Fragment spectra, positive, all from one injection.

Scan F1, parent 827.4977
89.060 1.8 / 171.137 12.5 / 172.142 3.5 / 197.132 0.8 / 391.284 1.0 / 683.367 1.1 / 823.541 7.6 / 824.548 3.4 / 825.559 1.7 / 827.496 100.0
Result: Ion formula probably C38H76NaO17+. Another ion of the same compound would help confirm this. Eluted at 304 s.

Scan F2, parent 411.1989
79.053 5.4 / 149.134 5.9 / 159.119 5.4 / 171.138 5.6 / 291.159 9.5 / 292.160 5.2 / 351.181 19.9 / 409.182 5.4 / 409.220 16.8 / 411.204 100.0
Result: Ion formula probably C19H32NaO8+. Eluted at 307 s.

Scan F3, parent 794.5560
325.253 14.2 [C23H33O+] / 353.247 5.7 [C24H33O2+] / 371.259 35.6 [C24H35O3+] / 372.261 8.2 / 389.269 23.5 [C24H37O4+] / 390.273 7.8 / 406.295 43.9 [C24H40NO4+] / 407.298 11.6 / 411.252 100.0 [C26H35O4+] / 412.254 7.9
Result: Ion formula probably C48H76NO8+. Another ion of the same compound would help confirm this. Eluted at 309 s.

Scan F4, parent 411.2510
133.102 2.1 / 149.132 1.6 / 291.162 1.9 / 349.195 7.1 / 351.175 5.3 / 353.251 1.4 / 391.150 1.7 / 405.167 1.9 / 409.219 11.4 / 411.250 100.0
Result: Ion formula probably C24H36NaO4+. This scan alone may not settle the call. Eluted at 310 s.

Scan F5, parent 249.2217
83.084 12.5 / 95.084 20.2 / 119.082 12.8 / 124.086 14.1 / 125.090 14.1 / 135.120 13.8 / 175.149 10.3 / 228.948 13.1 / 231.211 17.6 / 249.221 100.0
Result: Ion formula probably C17H29O+. Eluted at 312 s.

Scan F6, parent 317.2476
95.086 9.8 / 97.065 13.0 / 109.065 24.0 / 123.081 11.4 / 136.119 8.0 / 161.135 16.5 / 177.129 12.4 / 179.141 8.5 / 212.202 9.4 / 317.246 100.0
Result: The ion is C21H33O2+. Eluted at 313 s.

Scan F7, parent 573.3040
155.011 11.6 [C3H8O5P+] / 171.117 5.7 [C13H15+] / 173.023 5.7 / 177.113 6.3 [C8H17O4+] / 199.127 5.2 / 271.168 5.4 [C18H23O2+] / 313.274 100.0 [C19H37O3+] / 314.279 19.4 / 555.289 15.1 / 556.300 6.7
Result: Likely the lipid LPI 16:0 (C25H49O12P, [M+H]+). Eluted at 317 s.

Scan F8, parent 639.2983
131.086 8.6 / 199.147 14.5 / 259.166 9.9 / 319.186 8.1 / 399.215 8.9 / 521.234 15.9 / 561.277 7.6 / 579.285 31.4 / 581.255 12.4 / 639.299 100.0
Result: Ion formula probably C30H48NaO13+. This scan alone may not settle the call. Eluted at 318 s.

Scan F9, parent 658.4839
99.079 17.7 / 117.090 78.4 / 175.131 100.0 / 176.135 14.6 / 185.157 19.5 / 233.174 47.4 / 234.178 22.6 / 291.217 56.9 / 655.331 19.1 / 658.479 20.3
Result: Unassigned. Eluted at 319 s.

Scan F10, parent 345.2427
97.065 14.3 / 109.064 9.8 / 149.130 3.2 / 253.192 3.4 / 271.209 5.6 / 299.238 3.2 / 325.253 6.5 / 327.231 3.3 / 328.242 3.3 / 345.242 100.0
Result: Tentatively Testosterone propionate, CCC(=O)OC1CCC2C3CCC4=CC(=O)CCC4(C)C3CCC12C or a related isomer (C22H32O3, [M+H]+). Eluted at 319 s.

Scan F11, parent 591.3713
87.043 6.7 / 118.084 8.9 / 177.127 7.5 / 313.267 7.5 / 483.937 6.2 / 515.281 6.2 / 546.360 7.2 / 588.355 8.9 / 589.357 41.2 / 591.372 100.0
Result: No confident match or formula. Eluted at 319 s.

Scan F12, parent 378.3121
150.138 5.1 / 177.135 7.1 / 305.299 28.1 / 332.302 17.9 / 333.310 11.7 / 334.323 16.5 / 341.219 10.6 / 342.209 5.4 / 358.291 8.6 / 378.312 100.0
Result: Neutral losses: CO2 to 334.323. Eluted at 322 s.

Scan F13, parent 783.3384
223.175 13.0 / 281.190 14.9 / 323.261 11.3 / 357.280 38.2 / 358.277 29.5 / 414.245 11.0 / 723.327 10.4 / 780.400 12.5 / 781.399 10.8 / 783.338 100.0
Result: Ion formula probably C36H56NaO17+. This scan alone may not settle the call. Eluted at 322 s.

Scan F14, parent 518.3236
86.096 2.7 [C5H12N+] / 104.106 21.8 [C5H14NO+] / 124.999 11.4 [C2H6O4P+] / 184.075 62.7 [C12H10NO+] / 185.075 10.1 / 335.253 2.5 / 470.333 2.6 / 500.313 3.3 [C26H47NO6P+ (loss of H2O)] / 515.277 2.5 / 518.324 100.0 [C26H49NO7P+ (precursor)]
Result: A weak lead: LPC 18:3, C26H48NO7P, [M+H]+. This scan alone may not settle the call. Eluted at 324 s.

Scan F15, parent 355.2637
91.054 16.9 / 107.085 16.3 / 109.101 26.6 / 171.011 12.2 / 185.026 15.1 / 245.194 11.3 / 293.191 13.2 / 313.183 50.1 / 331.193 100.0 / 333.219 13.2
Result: The ion is C24H35O2+. This scan alone may not settle the call. Much of the strong signal is not assigned to this ion. Eluted at 326 s.

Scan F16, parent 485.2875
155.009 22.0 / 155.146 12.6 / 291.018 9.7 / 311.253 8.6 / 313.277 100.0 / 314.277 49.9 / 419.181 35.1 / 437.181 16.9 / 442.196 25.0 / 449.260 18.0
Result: The ion is C22H46O9P+. Eluted at 331 s.

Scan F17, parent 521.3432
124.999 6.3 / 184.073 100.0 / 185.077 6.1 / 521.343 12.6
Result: Likely the lipid LPC 18:2 (C26H50NO7P, [M+H]+). What was isolated is the M+1 isotope of that ion. Eluted at 335 s.

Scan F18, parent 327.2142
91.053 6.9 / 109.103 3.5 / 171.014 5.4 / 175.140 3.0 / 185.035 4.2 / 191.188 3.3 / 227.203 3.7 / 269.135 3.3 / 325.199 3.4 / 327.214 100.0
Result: The ion is C16H32NaO5+. Another ion of the same compound would help confirm this. Eluted at 335 s.

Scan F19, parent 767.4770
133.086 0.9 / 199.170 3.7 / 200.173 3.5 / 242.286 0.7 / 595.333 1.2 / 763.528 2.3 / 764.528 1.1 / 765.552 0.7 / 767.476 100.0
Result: Ion formula probably C36H72NaO15+. This scan alone may not settle the call. Eluted at 337 s.

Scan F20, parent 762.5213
89.059 8.4 [C4H9O2+ (*CCOCCO)] / 133.086 9.0 [C6H13O3+ (*CCOCCOCCO)] / 199.169 100.0 [C12H23O2+ (*CCOC(=O)CCCCCCCCC)] / 200.173 14.1 / 745.496 6.7 [C36H73O15+ (loss of NH3)] / 762.523 61.4 [C36H76NO15+ (precursor)]
Result: Likely CCCCCCCCCC(=O)OCCOCCOCCOCCOCCOCCOCCOCCOCCOCCOCCOCCOCCO (C36H72O15, [M+NH4]+). Class: Fatty Acyls. Eluted at 338 s.
Chance of each structure for C36H72O15 [M+NH4]+: CCCCCCCCCC(=O)OCCOCCOCCOCCOCCOCCOCCOCCOCCOCCOCCOCCOCCO, p=0.73; other, p=0.27

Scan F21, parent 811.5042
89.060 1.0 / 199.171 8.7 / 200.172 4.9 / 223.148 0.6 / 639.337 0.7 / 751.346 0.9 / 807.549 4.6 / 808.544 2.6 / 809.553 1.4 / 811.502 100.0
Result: The ion is C38H76NaO16+. Another ion of the same compound would help confirm this. Eluted at 338 s.

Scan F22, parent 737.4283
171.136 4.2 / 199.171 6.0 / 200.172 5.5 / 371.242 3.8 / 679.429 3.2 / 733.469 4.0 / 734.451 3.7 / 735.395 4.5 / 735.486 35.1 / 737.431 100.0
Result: Ion formula probably C34H66NaO15+. Another ion of the same compound would help confirm this. Eluted at 341 s.

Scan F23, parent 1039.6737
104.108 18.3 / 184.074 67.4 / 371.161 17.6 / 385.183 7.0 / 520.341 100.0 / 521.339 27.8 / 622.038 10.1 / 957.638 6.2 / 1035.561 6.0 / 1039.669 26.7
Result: The ion is C52H101N2O14P2+. Another ion of the same compound would help confirm this. Much of the strong signal is not assigned to this ion. Eluted at 341 s.

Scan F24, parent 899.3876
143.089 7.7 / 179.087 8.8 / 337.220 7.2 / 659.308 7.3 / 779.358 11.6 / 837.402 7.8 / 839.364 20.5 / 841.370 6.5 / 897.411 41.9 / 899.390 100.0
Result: Ion formula probably C41H64NaO20+. This scan alone may not settle the call. Eluted at 342 s.

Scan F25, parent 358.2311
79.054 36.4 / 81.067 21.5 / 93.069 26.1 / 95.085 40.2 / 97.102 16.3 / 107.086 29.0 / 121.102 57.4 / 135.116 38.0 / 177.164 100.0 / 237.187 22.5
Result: Fragments with one fitting formula: 135.116 C10H15+, 107.086 C8H11+, 95.085 C7H11+, 93.069 C7H9+, 79.054 C6H7+. Eluted at 343 s.

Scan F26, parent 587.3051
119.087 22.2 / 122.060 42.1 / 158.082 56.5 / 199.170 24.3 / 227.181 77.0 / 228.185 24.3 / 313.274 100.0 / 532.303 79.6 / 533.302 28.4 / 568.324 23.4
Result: Ion formula probably C29H47O12+. This scan alone may not settle the call. Eluted at 344 s.

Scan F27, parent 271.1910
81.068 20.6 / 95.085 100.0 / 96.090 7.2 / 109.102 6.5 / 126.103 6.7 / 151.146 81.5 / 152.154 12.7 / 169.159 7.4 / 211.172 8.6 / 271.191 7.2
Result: The ion is C15H27O4+. This scan alone may not settle the call. Much of the strong signal is not assigned to this ion. Eluted at 346 s.

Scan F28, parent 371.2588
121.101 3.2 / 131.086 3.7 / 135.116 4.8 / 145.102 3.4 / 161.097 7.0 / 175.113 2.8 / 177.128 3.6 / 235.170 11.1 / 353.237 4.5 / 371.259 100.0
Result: The ion is C24H35O3+. Eluted at 349 s.

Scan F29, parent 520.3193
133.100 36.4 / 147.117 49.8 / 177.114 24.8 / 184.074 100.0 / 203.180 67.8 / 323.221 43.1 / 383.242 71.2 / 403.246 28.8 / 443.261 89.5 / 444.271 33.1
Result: Fragments with one fitting formula: 147.117 C11H15+. Eluted at 350 s.

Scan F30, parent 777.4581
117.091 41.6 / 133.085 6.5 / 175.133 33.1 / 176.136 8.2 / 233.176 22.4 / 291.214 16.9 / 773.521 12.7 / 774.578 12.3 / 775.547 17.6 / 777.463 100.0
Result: Ion formula probably C37H70NaO15+. Another ion of the same compound would help confirm this. Eluted at 351 s.

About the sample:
Species: Homo sapiens
Mass spectrometer: maXis
Preparation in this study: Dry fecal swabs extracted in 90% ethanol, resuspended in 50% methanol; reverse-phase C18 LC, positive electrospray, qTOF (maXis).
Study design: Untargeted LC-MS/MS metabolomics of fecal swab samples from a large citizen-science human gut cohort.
Clinical group: unhealthy (not otherwise specified)
Extract: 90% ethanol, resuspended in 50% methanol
Material: feces
Study: AmericanGut3K dataset
Repository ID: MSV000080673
